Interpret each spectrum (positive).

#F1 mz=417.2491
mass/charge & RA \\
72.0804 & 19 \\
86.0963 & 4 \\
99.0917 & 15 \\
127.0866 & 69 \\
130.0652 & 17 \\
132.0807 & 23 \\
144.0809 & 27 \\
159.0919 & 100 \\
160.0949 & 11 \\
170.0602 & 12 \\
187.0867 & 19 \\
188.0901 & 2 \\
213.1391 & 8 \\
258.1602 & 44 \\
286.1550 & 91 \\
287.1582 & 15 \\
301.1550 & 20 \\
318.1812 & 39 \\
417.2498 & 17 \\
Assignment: C22H33N4O4+; most likely C22H32N4O4 as [M+H]+. No structure assigned. Likely class: Polypeptides. Estimated probability 0.98. Observed at 410 s.
Chance of each structure for C22H32N4O4 [M+H]+: 0.08 CC(C)CC(NC(=O)C(Cc1c[nH]c2ccccc12)NC(=O)C(N)C(C)C)C(=O)O | 0.05 CCC(C)C(NC(=O)C(Cc1c[nH]c2ccccc12)NC(=O)C(N)C(C)C)C(=O)O | 0.87 none of these

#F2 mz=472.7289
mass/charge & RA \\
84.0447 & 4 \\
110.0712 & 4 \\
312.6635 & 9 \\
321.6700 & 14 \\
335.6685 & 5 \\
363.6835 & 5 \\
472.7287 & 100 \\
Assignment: Reads as inorganic or metal-containing ion. Estimated probability 0.80. Observed at 530 s.

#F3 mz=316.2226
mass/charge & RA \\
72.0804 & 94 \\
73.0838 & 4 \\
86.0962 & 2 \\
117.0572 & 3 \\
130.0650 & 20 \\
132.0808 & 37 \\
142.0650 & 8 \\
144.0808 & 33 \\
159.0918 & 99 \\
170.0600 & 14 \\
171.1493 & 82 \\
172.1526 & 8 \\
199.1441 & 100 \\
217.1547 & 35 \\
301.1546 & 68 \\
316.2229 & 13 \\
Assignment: [M+H]+ of C15H29N3O4; a weak lead is CC(C)C(N)C(=O)NC(C(=O)NC(C(=O)O)C(C)C)C(C)C or something close to it. Estimated probability 0.50. Observed at 305 s.
Chance of each structure for C15H29N3O4 [M+H]+: 0.50 CC(C)C(N)C(=O)NC(C(=O)NC(C(=O)O)C(C)C)C(C)C | 0.50 none of these

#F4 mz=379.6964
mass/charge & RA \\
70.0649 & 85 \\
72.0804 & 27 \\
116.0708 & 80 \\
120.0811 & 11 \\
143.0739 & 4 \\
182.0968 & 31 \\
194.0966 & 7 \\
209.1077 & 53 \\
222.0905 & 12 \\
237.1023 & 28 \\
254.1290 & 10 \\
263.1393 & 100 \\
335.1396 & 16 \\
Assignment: Fragments with one fitting formula: 116.0708 C5H10NO2+, 72.0804 C4H10N+, 70.0649 C4H8N+. Often a marker: 70.0649 (proline immonium); isomers are possible. Observed at 317 s.

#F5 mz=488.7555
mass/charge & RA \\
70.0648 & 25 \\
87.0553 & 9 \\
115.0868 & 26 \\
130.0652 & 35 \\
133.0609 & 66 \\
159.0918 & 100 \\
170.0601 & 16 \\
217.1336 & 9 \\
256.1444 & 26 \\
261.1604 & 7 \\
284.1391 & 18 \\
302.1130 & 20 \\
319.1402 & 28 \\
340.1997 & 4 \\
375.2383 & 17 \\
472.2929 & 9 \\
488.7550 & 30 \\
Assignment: Fragments with one fitting formula: 115.0868 C5H11N2O+, 87.0553 C3H7N2O+, 70.0648 C4H8N+. Often a marker: 70.0648 (proline immonium); isomers are possible. Observed at 506 s.

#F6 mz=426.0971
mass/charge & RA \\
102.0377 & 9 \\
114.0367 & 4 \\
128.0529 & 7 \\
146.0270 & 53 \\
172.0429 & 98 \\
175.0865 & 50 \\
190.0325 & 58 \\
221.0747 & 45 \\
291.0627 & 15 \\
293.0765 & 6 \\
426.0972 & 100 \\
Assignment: C18H24N3O3S3+; most likely C18H23N3O3S3 as [M+H]+. No structure assigned. Estimated probability 0.78. Observed at 506 s.
Chance of each structure for C18H23N3O3S3 [M+H]+: 0.15 CN1C(C(=O)O)CSC1C1CSC(C2CSC(c3ccccc3O)=N2)N1C (in silico) | 0.85 none of these

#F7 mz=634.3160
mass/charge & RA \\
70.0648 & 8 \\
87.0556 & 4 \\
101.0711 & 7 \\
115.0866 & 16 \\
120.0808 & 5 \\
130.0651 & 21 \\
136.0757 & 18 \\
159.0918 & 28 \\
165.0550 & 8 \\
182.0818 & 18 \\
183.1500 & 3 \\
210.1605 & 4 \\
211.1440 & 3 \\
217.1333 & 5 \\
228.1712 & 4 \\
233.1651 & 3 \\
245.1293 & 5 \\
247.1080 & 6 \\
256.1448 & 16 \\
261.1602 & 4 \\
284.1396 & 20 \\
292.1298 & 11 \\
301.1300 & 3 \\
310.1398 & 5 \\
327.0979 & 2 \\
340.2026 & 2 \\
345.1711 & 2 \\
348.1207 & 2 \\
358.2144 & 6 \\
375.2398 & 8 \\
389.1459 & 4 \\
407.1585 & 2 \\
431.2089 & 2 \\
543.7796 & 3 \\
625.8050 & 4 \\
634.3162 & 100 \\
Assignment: Fragments with one fitting formula: 115.0866 C5H11N2O+, 101.0711 C4H9N2O+, 87.0556 C3H7N2O+, 70.0648 C4H8N+. Often a marker: 70.0648 (proline immonium); isomers are possible. Observed at 484 s.

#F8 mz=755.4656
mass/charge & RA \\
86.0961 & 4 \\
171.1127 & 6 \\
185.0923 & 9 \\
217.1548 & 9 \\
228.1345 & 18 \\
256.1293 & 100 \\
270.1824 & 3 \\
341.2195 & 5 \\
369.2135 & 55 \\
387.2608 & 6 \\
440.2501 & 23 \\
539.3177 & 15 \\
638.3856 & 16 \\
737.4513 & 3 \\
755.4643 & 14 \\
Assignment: Ranked ion formulas (unconfirmed): C39H67N2O12+, score 0.19. Observed at 457 s.

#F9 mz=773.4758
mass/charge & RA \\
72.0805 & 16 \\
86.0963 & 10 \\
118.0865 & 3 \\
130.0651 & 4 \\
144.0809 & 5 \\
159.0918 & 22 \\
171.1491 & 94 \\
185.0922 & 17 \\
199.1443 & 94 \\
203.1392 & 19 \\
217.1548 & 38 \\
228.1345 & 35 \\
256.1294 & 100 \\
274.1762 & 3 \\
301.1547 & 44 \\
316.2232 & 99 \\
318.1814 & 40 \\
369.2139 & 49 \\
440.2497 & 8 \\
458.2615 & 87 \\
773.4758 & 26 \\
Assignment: Fragments with one fitting formula: 86.0963 C5H12N+, 72.0805 C4H10N+. Observed at 311 s.

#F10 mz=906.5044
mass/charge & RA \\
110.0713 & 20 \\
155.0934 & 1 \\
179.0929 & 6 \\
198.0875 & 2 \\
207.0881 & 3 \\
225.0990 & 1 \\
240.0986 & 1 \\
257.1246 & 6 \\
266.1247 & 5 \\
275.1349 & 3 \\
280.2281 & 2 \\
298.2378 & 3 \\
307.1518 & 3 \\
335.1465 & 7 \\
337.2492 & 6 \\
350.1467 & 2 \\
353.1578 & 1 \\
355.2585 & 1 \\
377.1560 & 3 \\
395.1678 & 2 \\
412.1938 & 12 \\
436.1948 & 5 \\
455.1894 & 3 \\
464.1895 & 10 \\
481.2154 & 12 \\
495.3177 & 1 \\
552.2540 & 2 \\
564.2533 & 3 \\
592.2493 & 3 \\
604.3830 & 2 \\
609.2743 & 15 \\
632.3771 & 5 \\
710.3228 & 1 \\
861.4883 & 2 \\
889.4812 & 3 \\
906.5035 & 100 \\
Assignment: Losses from the precursor: NH3 to 889.4812. [M+H]+ of C41H67N11O12; a weak lead is CC(C)CCCCCCCCCC(=O)NC(C(=O)NCC(=O)NC(C)C(=O)NC1COC(=O)C(CCC(N)=O)NC(=O)C(CCC(N)=O)NC(=O)C(Cc2cnc[nH]2)NC1=O)C(C)O or something close to it. Likely class: Peptidomimetics. Estimated probability 0.51. Observed at 530 s.

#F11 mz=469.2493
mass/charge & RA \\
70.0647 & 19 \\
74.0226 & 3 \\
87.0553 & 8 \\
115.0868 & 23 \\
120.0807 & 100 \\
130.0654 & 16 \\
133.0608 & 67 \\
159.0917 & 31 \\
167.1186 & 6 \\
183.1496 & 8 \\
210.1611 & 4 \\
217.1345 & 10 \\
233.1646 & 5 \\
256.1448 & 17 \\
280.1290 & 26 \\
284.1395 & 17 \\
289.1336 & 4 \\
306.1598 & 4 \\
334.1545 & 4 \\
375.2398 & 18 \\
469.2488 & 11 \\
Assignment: Fragments with one fitting formula: 115.0868 C5H11N2O+, 87.0553 C3H7N2O+, 70.0647 C4H8N+. Often a marker: 70.0647 (proline immonium); isomers are possible. Observed at 514 s.

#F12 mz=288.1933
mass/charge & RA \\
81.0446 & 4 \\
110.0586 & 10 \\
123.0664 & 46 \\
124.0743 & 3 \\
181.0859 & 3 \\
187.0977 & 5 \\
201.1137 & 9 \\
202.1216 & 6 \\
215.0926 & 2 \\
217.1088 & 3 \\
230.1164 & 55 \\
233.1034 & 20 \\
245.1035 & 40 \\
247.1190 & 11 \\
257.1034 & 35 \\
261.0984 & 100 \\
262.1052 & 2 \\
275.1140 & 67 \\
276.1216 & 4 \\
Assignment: Ion formula probably C13H26N3O4+. Much of the strong signal is not assigned to this ion. Observed at 190 s.

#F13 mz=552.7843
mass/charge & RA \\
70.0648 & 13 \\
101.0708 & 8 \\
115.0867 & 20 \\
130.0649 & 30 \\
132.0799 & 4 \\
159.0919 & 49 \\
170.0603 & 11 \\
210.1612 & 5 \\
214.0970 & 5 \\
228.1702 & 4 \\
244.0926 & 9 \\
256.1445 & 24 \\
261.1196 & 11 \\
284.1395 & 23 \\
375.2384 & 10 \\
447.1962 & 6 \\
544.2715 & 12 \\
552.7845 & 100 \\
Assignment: Fragments with one fitting formula: 115.0867 C5H11N2O+, 101.0708 C4H9N2O+, 70.0648 C4H8N+. Often a marker: 70.0648 (proline immonium); isomers are possible. Observed at 481 s.

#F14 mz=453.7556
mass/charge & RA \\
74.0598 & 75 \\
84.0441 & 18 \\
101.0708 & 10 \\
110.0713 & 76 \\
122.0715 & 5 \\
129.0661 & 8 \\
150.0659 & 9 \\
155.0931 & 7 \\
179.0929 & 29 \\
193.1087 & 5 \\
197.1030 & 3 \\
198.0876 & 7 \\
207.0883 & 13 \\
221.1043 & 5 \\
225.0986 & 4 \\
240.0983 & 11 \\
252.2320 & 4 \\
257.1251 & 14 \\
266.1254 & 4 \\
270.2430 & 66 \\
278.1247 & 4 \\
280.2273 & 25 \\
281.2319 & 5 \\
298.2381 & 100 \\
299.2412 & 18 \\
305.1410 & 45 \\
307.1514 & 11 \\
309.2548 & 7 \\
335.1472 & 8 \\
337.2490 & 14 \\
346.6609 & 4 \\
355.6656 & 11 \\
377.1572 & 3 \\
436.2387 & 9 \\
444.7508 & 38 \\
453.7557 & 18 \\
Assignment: Fragments with one fitting formula: 101.0708 C4H9N2O+, 74.0598 C3H8NO+. Observed at 530 s.

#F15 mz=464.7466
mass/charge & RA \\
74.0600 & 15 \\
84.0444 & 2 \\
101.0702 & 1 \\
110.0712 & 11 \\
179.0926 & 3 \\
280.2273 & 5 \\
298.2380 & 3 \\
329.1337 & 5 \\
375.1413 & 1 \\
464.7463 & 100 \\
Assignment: Fragments with one fitting formula: 101.0702 C4H9N2O+, 74.0600 C3H8NO+. Observed at 531 s.

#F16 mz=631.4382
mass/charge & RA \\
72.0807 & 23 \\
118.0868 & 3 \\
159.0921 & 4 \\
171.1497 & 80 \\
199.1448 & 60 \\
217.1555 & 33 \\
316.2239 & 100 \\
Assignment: Ion formula probably C30H59N6O8+. This ion alone may not settle the call. Estimated probability 0.64. Observed at 309 s.

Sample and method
Source: Burkholderia cenocepacia
Instrument: impact II
Strain: K56-2
Dose: 30 uM
Time: 24 h
Extract: C18 solid-phase extraction
Medium: SCFM2
Study: Burkholderia trimethoprim SCFM2vsLB
Accession: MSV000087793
